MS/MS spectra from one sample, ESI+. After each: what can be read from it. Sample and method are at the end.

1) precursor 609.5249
strong (>30%): 95.086 [C7H11+] 81.070 [C6H9+] 279.268 [C19H35O+] 91.054 [C7H7+] 355.069 598.888 348.247 109.101 [C8H13+] 205.042 120.994 99.918 80.034
-> Ion formula probably C41H69O3+.

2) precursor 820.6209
strong (>30%): 184.073 [C5H15NO4P+]
-> Likely the lipid PC O-40:6 (C48H86NO7P, [M+H]+).

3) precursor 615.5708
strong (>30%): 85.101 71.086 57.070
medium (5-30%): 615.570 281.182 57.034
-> Tentative formulas, best first: C41H75O3+ 0.73. The first would be C41H74O3 as [M+H]+. Under C41H75O3+: main product ions: 85.101 C6H13+, 71.086 C5H11+, 57.070 C4H9+, 57.034 C3H5O+. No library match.

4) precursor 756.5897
strong (>30%): 184.073 [C5H15NO4P+]
medium (5-30%): 146.982 573.487 [C37H65O4+] 697.478 86.096 [C5H12N+] 551.507
-> Ion formula probably C43H83NO7P+.

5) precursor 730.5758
strong (>30%): 184.074 [C5H15NO4P+]
medium (5-30%): 589.520 [C38H69O4+]
weak (<5%): 730.571 [C41H81NO7P+ precursor]
-> Ion formula probably C41H81NO7P+.

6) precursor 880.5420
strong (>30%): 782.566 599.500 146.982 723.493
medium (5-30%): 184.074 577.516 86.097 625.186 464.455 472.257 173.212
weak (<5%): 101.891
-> Mass differences fit H3PO4 to 782.566. Fragments with one fitting formula: 86.097 C5H12N+. Formula: undetermined. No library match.

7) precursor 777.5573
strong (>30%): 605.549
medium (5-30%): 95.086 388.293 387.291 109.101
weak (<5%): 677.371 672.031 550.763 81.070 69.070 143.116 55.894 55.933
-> Fragments with one fitting formula: 109.101 C8H13+, 95.086 C7H11+. Formula: undetermined. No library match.

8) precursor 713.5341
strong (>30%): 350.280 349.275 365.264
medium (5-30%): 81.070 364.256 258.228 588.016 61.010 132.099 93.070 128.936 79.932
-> Fragments with one fitting formula: 93.070 C7H9+, 81.070 C6H9+. Formula: undetermined. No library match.

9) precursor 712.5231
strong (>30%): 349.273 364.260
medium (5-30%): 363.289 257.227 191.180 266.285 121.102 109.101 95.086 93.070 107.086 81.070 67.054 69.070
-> Fragments with one fitting formula: 121.102 C9H13+, 109.101 C8H13+, 107.086 C8H11+, 95.086 C7H11+, 93.070 C7H9+, 81.070 C6H9+, 69.070 C5H9+, 67.054 C5H7+. Formula: undetermined. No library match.

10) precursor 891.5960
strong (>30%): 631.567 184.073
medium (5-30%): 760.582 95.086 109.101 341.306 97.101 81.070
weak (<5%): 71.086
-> Fragments with one fitting formula: 109.101 C8H13+, 97.101 C7H13+, 95.086 C7H11+, 81.070 C6H9+. Formula: undetermined. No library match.

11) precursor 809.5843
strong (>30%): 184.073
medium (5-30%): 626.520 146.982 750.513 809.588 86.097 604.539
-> Ion formula probably C44H84NNaO8P+. Class: Glycerophospholipids. What was isolated is the M+1 isotope of that ion.

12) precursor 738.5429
strong (>30%): 349.274 [C22H37O3+] 390.277 [C20H41NO4P+]
medium (5-30%): 361.272 93.070 [C7H9+] 81.070 [C6H9+] 119.085 [C9H11+]
-> Ion formula probably C42H77NO7P+. This ion alone may not settle the call.

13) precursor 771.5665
strong (>30%): 184.073 [C5H15NO4P+]
medium (5-30%): 185.077
-> Likely the lipid PC 34:4 (C42H76NO8P, [M+NH4]+).

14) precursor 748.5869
strong (>30%): 184.073 [C5H15NO4P+]
weak (<5%): 748.589 [C41H83NO8P+ precursor]
-> Ion C41H83NO8P+, likely [M+H]+ of C41H82NO8P; structure open. Class: Glycerophospholipids.

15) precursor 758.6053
strong (>30%): 184.073 [C5H15NO4P+]
-> Ion C43H85NO7P+, likely [M+H]+ of C43H84NO7P; structure open. Class: Glycerophospholipids.

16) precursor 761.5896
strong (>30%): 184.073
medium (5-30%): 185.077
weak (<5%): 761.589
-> Likely the lipid PC 34:1 (C42H82NO8P, [M+H]+). What was isolated is the M+1 isotope of that ion.

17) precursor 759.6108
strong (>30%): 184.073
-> Ion formula probably C43H85NO7P+.

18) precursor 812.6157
strong (>30%): 184.073 [C5H15NO4P+]
-> Ion C46H87NO8P+, likely [M+H]+ of C46H86NO8P; structure open. Class: Glycerophospholipids.

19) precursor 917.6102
strong (>30%): 657.581 [C43H77O4+]
medium (5-30%): 184.073 [C9H12O4+•] 341.305 [C21H41O3+]
weak (<5%): 95.086 [C7H11+] 109.101 [C8H13+] 81.070 [C6H9+] 267.269 107.086 93.070 71.086 765.627
-> Ion C49H90O13P+, likely [M+H]+ of C49H89O13P; structure open. Class: Glycerophospholipids.

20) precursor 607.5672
strong (>30%): 607.565 [C39H75O4+ precursor] 495.266
medium (5-30%): 97.101 [C7H13+] 95.086 [C7H11+] 85.101 [C6H13+] 71.086 [C5H11+] 551.328 109.101 [C8H13+] 57.070 [C4H9+] 267.271 81.070 [C6H9+] 83.086 [C6H11+]
weak (<5%): 111.117 [C8H15+] 161.846
-> Composition C39H75O4+; not identified further. Class: Glycerolipids.

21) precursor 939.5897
strong (>30%): 283.019 [C6H13NaO9P+]
medium (5-30%): 657.584 [C43H77O4+] 679.558 246.264 105.139 246.240 540.503 315.206 [C15H33NaO3P+] 85.023 539.636 220.173 183.164
-> Tentatively the lipid PI 40:3 (C49H89O13P, [M+Na]+).

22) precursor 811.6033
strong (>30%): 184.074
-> [M+H]+ of PC 38:4, C46H84NO8P. What was isolated is the M+1 isotope of that ion.

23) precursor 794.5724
strong (>30%): 184.073 [C5H15NO4P+]
weak (<5%): 653.550 [C43H73O4+]
-> Ion C45H81NO8P+, likely [M+H]+ of C45H80NO8P; structure open. Class: Glycerophospholipids.

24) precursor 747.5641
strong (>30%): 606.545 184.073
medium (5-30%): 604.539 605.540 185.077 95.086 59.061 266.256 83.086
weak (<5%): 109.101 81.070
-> Mass differences fit C2H8NO4P to 606.545. Fragments with one fitting formula: 95.086 C7H11+, 83.086 C6H11+, 59.061 C2H7N2+. Tentative formulas, best first: C40H80N2O8P+ 0.28. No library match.

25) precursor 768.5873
strong (>30%): 627.535 [C41H71O4+] 341.305 [C21H41O3+]
medium (5-30%): 184.073 [C5H15NO4P+] 203.180 [C15H23+] 95.086 [C7H11+] 119.086 [C9H11+] 81.070 [C6H9+] 628.539
weak (<5%): 71.086 [C5H11+] 57.070 [C4H9+] 97.101 [C7H13+] 85.101 [C6H13+] 91.054 [C7H7+] 109.101 [C8H13+]
-> Ion C44H83NO7P+, likely [M+H]+ of C44H82NO7P; structure open. A better scan would help confirm this.

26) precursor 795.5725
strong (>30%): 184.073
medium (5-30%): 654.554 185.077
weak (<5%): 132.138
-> Ion formula probably C45H81NO8P+. Class: Glycerophospholipids. What was isolated is the M+1 isotope of that ion.

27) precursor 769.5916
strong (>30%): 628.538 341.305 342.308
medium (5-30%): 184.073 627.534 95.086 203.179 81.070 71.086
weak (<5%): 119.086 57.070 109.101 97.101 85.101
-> Fragments with one fitting formula: 95.086 C7H11+, 81.070 C6H9+, 71.086 C5H11+. Formula: undetermined. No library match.

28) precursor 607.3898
strong (>30%): 495.265 [C30H40O4P+]
medium (5-30%): 551.328 [C34H48O4P+] 439.203 [C26H32O4P+] 469.705 222.212 596.217 222.186 230.072 71.086 [C5H11+] 438.355 205.902 474.104
-> Ion formula probably C38H56O4P+.
Structure candidates for C38H55O4P [M+H]+, most likely first: CC(C)(C)c1ccc(OP(=O)(Oc2ccc(C(C)(C)C)cc2C(C)(C)C)Oc2ccc(C(C)(C)C)cc2C(C)(C)C)cc1 (in silico) 15% | none of these 85%

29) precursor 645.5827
strong (>30%): 645.583 [C42H77O4+ precursor]
medium (5-30%): 95.086 [C7H11+] 109.101 [C8H13+] 97.102 [C7H13+] 81.070 [C6H9+] 220.854 166.034 71.086 [C5H11+]
-> Ion formula probably C42H77O4+. Class: Glycerolipids.

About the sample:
Source: Homo sapiens
MS platform: Thermo Q Exactive Orbitrap
Run details: strain: LNCaP AI; method: positive polarity, reversed-phase C18; extract: butanol-methanol (1:1); material: LNCaP AI cells; chromatography: Reversed phase; Acquity CSH C18 (100 x 2.1mm, 1.7um)
Dataset: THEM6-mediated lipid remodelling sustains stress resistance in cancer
